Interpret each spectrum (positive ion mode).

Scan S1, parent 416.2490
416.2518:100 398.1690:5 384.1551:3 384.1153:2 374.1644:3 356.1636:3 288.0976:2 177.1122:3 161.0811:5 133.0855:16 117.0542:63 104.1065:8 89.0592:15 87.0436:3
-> By mass alone: 161.0811 C8H9N4+, 133.0855 C6H13O3+, 117.0542 C5H9O3+, 104.1065 C5H14NO+, 89.0592 C4H9O2+. Possible markers: 133.0855 (polyethylene glycol unit), 89.0592 (polyethylene glycol unit). Ranked ion formulas (unconfirmed): C17H38NO10+ 0.27. Elutes at 235 s.

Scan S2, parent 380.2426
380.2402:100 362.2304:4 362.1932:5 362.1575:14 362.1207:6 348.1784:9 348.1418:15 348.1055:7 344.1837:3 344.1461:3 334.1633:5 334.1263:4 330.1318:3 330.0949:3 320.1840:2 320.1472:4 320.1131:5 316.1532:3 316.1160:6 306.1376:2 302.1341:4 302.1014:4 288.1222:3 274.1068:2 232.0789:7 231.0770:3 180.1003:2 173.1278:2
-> Neutral losses: H2O to 362.2304. By mass alone: 173.1278 C8H17N2O2+. Elutes at 253 s.

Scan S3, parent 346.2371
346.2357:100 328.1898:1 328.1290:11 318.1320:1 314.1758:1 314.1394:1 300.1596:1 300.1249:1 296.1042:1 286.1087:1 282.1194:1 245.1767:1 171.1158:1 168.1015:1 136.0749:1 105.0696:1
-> Best ion formula, uncertain: C21H32NO3+. A better scan would help confirm this. Elutes at 250 s.

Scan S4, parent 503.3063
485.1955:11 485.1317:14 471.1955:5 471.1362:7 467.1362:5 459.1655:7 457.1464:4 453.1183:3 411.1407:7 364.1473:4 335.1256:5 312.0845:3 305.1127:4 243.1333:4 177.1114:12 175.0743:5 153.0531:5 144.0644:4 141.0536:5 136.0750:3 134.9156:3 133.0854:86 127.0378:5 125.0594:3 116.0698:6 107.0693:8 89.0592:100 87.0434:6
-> Peaks explained: 177.1114 C8H17O4+, 153.0531 C8H9O3+, 133.0854 C6H13O3+, 107.0693 C4H11O3+, 89.0592 C4H9O2+, 87.0434 C4H7O2+. Likely undecaethylene glycol, OCCOCCOCCOCCOCCOCCOCCOCCOCCOCCOCCO (C22H46O12, [M+H]+). Class: Organooxygen compounds. Elutes at 233 s.
Ranked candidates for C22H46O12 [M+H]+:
0.83 undecaethylene glycol, OCCOCCOCCOCCOCCOCCOCCOCCOCCOCCOCCO
0.17 other

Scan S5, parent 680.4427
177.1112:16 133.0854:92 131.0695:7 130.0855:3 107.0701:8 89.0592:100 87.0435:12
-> Fragment formulas: 177.1112 C8H17O4+, 133.0854 C6H13O3+, 89.0592 C4H9O2+. Likely formula C30H62O15 ([M+NH4]+, ion C30H66NO15+). Class: Organooxygen compounds. Elutes at 258 s.
Ranked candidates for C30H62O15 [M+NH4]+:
0.43 CCOCCOCCOCCOCCOCCOCCOCCOCCOCCOCCOCCOCCOCCOCCO
0.17 OCCOCCOCCOCCOCCOCCOCCCCOCCOCCOCCOCCOCCOCCOCCO
0.40 other

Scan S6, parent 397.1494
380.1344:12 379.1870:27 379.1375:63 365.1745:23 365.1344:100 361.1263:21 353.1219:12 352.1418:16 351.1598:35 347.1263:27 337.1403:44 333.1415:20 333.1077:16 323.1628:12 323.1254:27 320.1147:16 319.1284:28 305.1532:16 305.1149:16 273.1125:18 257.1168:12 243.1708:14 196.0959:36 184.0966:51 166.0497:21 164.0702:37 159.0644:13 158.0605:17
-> Probably not a sample metabolite as such: calcium adduct ion, CaC14H28N3O6Na+. Elutes at 244 s.

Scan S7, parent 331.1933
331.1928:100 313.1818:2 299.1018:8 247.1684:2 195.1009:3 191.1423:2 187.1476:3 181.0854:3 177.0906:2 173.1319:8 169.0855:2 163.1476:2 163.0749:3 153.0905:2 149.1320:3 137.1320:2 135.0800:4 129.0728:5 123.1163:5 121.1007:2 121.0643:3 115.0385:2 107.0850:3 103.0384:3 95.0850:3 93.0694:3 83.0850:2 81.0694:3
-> Neutral losses: H2O to 313.1818. By mass alone: 173.1319 C13H17+, 123.1163 C9H15+, 103.0384 C4H7O3+, 95.0850 C7H11+, 81.0694 C6H9+. Elutes at 254 s.

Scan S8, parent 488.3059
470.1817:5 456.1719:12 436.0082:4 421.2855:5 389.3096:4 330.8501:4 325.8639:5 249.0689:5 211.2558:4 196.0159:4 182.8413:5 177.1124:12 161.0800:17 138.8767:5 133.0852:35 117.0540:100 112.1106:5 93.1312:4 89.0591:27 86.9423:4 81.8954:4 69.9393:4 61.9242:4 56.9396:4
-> Likely formula C21H42O11 ([M+NH4]+, ion C21H46NO11+). A better scan would help confirm this. Elutes at 248 s.
Ranked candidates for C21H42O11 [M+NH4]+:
0.10 CCOC(=O)CCOCCOCCOCCOCCOCCOCCOCCOCCO
0.10 CCOCCOCCOCCOCCOCCOCCOCCOCCOCC(=O)OC
0.80 other

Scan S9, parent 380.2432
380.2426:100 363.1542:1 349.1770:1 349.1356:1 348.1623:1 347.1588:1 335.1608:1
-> Best ion formula, uncertain: C21H34NO5+. Another ion of the same compound would help confirm this. Elutes at 229 s.

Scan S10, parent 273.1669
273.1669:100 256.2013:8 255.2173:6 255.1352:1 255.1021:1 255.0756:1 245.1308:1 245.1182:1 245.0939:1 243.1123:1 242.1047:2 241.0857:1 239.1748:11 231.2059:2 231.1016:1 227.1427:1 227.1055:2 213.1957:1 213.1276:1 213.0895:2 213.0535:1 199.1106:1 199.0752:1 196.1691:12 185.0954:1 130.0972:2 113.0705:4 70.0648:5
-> By mass alone: 130.0972 C5H12N3O+, 113.0705 C5H9N2O+, 70.0648 C4H8N+. Possible markers: 70.0648 (proline immonium). Elutes at 253 s.

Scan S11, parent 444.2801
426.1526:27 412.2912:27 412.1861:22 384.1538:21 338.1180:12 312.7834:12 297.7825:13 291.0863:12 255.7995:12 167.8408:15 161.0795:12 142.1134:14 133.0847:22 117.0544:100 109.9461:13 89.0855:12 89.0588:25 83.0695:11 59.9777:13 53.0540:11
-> Composition C19H42NO10+; not identified further. A better scan would help confirm this. Elutes at 236 s.

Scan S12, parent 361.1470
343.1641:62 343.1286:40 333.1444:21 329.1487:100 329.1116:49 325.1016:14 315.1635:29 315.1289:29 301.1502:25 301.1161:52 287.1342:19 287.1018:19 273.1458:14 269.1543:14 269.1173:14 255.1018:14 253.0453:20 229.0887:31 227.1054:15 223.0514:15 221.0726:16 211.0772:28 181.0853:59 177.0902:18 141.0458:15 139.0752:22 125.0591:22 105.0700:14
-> Probably not a sample metabolite as such: calcium adduct ion, CaC14H29N2O4S+. Elutes at 259 s.

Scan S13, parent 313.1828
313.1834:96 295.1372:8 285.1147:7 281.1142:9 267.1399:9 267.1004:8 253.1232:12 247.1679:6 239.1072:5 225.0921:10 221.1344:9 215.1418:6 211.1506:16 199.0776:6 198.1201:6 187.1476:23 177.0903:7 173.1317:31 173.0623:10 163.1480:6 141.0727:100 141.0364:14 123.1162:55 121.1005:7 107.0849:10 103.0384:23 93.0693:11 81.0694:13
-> Ranked ion formulas (unconfirmed): C17H29O3S+ 0.89. Under C17H29O3S+: assigned ions: 173.1317 C13H17+, 141.0727 C8H13S+, 123.1162 C9H15+. Elutes at 254 s.

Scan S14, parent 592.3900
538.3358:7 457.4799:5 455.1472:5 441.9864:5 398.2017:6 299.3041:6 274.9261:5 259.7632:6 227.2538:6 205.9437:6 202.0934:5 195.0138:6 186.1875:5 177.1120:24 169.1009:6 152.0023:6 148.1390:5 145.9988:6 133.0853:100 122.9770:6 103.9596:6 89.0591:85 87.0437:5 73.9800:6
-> Likely formula C26H54O13 ([M+NH4]+, ion C26H58NO13+). Class: Organooxygen compounds. A better scan would help confirm this. Elutes at 241 s.

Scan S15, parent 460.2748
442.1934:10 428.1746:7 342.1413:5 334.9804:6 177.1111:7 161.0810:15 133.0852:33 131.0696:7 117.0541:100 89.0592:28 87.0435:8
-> By mass alone: 161.0810 C8H9N4+, 133.0852 C6H13O3+, 117.0541 C5H9O3+, 89.0592 C4H9O2+, 87.0435 C4H7O2+. Possible markers: 133.0852 (polyethylene glycol unit), 89.0592 (polyethylene glycol unit). Ranked ion formulas (unconfirmed): C19H42NO11+ 0.43. Elutes at 248 s.

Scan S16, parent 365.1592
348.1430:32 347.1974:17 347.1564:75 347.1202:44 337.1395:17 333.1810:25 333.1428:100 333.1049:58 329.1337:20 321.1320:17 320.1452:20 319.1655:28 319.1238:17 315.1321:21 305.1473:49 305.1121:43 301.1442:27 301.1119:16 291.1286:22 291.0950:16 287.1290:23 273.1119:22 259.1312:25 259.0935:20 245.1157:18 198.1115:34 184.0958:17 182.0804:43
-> Likely metal adduct ion. Elutes at 257 s.

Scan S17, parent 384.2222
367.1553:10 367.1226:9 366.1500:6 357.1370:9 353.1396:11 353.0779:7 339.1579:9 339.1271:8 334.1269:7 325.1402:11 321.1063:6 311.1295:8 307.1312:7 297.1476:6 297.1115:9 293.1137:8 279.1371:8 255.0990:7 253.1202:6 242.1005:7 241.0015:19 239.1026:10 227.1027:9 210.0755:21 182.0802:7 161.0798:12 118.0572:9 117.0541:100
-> By mass alone: 117.0541 C5H9O3+. Elutes at 256 s.

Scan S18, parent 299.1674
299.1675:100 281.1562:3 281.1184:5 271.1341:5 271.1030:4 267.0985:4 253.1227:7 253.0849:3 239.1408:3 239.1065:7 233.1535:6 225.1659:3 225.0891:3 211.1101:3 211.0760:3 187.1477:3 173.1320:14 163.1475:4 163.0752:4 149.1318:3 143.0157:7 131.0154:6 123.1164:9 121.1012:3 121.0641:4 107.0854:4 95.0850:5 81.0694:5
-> Neutral losses: H2O to 281.1562, C2H4 to 271.1341, C2H2O3 to 225.1659. Best ion formula, uncertain: C16H27O3S+. A better scan would help confirm this. Elutes at 231 s.

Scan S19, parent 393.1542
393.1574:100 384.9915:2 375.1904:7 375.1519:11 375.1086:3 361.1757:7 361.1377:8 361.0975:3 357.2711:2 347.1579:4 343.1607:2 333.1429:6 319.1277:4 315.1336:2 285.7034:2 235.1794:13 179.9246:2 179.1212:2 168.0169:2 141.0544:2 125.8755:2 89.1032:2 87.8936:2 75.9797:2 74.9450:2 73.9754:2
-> Composition C20H25O8+; not identified further. A better scan would help confirm this. Elutes at 238 s.

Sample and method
Source given for the study: environmental samples
MS platform: LTQ Orbitrap Elite
This injection: material: seawater or river water; setting: pier ocean water; method: LC-MS/MS positive mode, LTQ Orbitrap Elite; latitude and longitude as deposited: 32.58 N, 117.14 W; extract: PPL solid-phase extraction; site: Imperial Beach
Data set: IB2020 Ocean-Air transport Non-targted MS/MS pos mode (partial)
